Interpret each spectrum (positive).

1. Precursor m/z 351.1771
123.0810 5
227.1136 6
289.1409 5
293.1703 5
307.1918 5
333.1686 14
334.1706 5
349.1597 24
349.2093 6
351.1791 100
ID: Tentative composition C17H28NaO6+. A better scan would help confirm this. Retention 183 s.

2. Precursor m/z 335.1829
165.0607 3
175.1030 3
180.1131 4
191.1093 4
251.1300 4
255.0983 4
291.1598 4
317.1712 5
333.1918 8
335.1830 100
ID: Tentative composition C17H28NaO5+. A better scan would help confirm this. Retention 184 s.

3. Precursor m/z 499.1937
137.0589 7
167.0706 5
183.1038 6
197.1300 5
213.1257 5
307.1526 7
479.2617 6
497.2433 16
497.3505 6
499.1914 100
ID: Tentative composition C25H32NaO9+. A better scan would help confirm this. Retention 186 s.

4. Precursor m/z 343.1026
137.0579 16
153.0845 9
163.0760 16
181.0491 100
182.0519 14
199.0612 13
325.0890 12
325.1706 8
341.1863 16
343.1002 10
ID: Tentative composition C15H19O9+. Retention 188 s.
Annotated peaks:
  m/z 343.1002 C15H19O9+ (precursor)
  m/z 181.0491 C9H9O4+
  m/z 163.0760 C10H11O2+

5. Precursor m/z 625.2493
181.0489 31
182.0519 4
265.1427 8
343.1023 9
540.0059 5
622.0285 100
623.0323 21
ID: Tentative composition C30H41O14+. Much of the strong signal is not assigned to this ion. Retention 192 s.

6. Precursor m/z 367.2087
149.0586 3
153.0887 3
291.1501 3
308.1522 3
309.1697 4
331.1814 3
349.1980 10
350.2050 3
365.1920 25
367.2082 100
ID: Tentative composition C18H32NaO6+. Retention 188 s.

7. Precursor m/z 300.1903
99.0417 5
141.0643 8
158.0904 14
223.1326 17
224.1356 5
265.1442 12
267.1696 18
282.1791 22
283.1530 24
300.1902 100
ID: Tentative composition C14H26N3O4+. A better scan would help confirm this. Retention 191 s.

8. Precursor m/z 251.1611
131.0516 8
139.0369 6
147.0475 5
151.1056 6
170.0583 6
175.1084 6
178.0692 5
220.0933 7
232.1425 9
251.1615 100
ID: Tentative composition C13H24NaO3+. A better scan would help confirm this. Retention 192 s.

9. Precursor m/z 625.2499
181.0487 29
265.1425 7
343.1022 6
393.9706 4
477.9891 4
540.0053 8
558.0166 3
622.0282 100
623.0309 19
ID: Tentative composition C30H41O14+. Much of the strong signal is not assigned to this ion. Retention 191 s.

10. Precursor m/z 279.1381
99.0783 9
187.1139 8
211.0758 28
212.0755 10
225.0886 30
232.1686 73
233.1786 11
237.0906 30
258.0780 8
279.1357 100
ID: Precursor loses C3H6 to 237.0906, C5H8 to 211.0758. Retention 197 s.

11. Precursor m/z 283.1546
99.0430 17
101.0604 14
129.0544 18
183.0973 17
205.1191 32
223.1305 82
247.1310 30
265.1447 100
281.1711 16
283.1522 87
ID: Tentative composition C15H23O5+. Retention 191 s.

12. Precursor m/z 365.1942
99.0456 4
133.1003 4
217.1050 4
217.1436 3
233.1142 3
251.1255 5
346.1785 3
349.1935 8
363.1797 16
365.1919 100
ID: Tentative composition C18H30NaO6+. A better scan would help confirm this. Retention 197 s.

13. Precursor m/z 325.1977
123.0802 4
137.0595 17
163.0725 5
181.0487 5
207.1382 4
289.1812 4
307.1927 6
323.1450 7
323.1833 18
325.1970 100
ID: Low-mass fragments fit 123.0802 C8H11O+. Retention 186 s.

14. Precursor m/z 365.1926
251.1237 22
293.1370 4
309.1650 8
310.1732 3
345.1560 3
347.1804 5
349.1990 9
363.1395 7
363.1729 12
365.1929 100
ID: Tentative composition C18H30NaO6+. A better scan would help confirm this. Retention 195 s.

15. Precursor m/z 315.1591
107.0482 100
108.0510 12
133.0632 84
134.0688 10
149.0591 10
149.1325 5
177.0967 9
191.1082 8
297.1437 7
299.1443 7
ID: Likely formula C19H22O4 ([M+H]+, ion C19H23O4+). A better scan would help confirm this. Retention 186 s.
Structure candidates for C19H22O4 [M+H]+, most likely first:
  Platyphyllonol, O=C(CCc1ccc(O)cc1)CC(O)CCc1ccc(O)cc1 0.12
  something else 0.88
Annotated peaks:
  m/z 149.1325 C11H17+
  m/z 149.0591 C9H9O2+
  m/z 107.0482 C7H7O+

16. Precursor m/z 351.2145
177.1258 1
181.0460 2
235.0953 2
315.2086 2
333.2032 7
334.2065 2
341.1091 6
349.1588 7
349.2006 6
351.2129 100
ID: Precursor loses H2O to 333.2032. Retention 192 s.

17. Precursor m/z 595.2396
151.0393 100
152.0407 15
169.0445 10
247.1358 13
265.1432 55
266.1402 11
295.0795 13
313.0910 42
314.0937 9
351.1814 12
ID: Likely formula C29H38O13 ([M+H]+, ion C29H39O13+). A better scan would help confirm this. Retention 195 s.
Structure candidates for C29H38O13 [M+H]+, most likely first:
  COc1cc(C(=O)OCC2OC(OC3CC4(C)COC(C)(C3)C4(O)C=CC(C)=CC(=O)O)C(O)C(O)C2O)ccc1O 0.29
  something else 0.71
Annotated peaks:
  m/z 313.0910 C14H17O8+
  m/z 295.0795 C14H15O7+
  m/z 265.1432 C15H21O4+
  m/z 151.0393 C8H7O3+

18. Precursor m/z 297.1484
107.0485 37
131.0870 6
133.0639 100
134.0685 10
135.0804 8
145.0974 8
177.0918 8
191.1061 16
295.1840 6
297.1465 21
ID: Likely formula C19H20O3 ([M+H]+, ion C19H21O3+). Retention 184 s.
Annotated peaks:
  m/z 297.1465 C19H21O3+ (precursor)
  m/z 191.1061 C12H15O2+
  m/z 135.0804 C9H11O+
  m/z 133.0639 C9H9O+
  m/z 107.0485 C7H7O+

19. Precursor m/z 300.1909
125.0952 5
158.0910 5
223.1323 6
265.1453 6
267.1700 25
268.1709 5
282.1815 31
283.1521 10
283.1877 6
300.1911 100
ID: Tentative composition C14H26N3O4+. A better scan would help confirm this. Retention 190 s.

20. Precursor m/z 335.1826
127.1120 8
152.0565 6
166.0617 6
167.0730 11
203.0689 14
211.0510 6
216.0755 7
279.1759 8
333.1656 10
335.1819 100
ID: Tentative composition C17H28NaO5+. A better scan would help confirm this. Retention 181 s.

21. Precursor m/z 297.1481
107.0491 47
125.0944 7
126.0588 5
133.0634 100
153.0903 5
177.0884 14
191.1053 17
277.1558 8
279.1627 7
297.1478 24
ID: Ion formula C19H21O3+; adduct and structure open. A better scan would help confirm this. Retention 185 s.

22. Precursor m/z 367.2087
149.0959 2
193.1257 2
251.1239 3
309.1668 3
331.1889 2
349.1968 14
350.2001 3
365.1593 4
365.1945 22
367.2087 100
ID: Tentative composition C18H32NaO6+. Retention 188 s.

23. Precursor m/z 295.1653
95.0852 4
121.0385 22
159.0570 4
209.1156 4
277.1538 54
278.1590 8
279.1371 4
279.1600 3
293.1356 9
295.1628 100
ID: Precursor loses H2O to 277.1538. Low-mass fragments fit 95.0852 C7H11+. Retention 194 s.

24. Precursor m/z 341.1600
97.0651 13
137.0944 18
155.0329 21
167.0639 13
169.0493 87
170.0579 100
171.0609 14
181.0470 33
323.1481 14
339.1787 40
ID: Likely formula C17H24O7 ([M+H]+, ion C17H25O7+). A better scan would help confirm this. Retention 182 s.
Annotated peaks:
  m/z 323.1481 C17H23O6+ (loss of H2O)
  m/z 170.0579 C8H10O4+•
  m/z 169.0493 C8H9O4+
  m/z 155.0329 C7H7O4+
  m/z 97.0651 C6H9O+

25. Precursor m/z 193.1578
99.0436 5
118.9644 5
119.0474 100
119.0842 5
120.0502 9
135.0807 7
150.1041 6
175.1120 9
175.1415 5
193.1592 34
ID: Ion formula C13H21O+; adduct and structure open. A better scan would help confirm this. Retention 179 s.

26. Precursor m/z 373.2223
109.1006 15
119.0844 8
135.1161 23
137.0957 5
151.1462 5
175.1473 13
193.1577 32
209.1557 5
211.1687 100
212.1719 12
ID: [M+H]+ of C19H32O7; a weak lead is CC1=C(CCC(C)OC2OC(CO)C(O)C(O)C2O)C(C)(C)CC(=O)C1 or something close to it. Class: Fatty Acyls. Retention 179 s.
Structure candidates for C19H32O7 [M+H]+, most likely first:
  CC1=C(CCC(C)OC2OC(CO)C(O)C(O)C2O)C(C)(C)CC(=O)C1 0.56
  something else 0.44
Annotated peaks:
  m/z 211.1687 C13H23O2+
  m/z 193.1577 C13H21O+
  m/z 175.1473 C13H19+
  m/z 137.0957 C9H13O+
  m/z 135.1161 C10H15+
  m/z 119.0844 C9H11+
  m/z 109.1006 C8H13+

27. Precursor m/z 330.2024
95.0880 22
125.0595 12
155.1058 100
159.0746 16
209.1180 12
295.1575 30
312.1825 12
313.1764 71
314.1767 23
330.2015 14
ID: Likely 5-(carbamoylamino)-2-(8-oxononanoylamino)pentanoic acid, CC(=O)CCCCCCC(=O)NC(CCCNC(N)=O)C(=O)O (C15H27N3O5, [M+H]+). Retention 179 s.
Structure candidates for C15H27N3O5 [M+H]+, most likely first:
  5-(carbamoylamino)-2-(8-oxononanoylamino)pentanoic acid, CC(=O)CCCCCCC(=O)NC(CCCNC(N)=O)C(=O)O 0.71
  something else 0.29
Annotated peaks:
  m/z 330.2015 C15H28N3O5+ (precursor)
  m/z 313.1764 C15H25N2O5+ (loss of NH3)
  m/z 155.1058 C9H15O2+
  m/z 125.0595 C7H9O2+

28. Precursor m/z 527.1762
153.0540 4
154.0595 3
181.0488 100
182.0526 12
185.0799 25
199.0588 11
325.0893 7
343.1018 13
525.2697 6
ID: [M+H]+ of C24H30O13; a weak lead is COc1cc(C(=O)OCC2OC(Oc3cc(OC)c(OC)c(OC)c3)C(O)C(O)C2O)cc(OC)c1O or something close to it. Class: Tannins. Retention 187 s.
Structure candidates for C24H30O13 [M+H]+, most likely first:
  COc1cc(C(=O)OCC2OC(Oc3cc(OC)c(OC)c(OC)c3)C(O)C(O)C2O)cc(OC)c1O 0.12
  COc1cc(OC)c(OC2OC(COC(=O)c3cc(OC)c(O)c(OC)c3)C(O)C(O)C2O)c(OC)c1 (in silico) 0.04
  something else 0.84
Annotated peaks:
  m/z 343.1018 C15H19O9+
  m/z 199.0588 C9H11O5+
  m/z 185.0799 C9H13O4+
  m/z 181.0488 C9H9O4+

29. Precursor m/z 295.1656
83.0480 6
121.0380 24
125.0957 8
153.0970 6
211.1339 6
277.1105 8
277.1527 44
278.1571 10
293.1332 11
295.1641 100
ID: Tentative composition C15H23N2O4+. A better scan would help confirm this. Retention 182 s.

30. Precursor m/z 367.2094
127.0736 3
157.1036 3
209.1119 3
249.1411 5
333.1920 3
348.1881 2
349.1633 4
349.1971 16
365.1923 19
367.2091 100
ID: Tentative composition C18H32NaO6+. Retention 186 s.
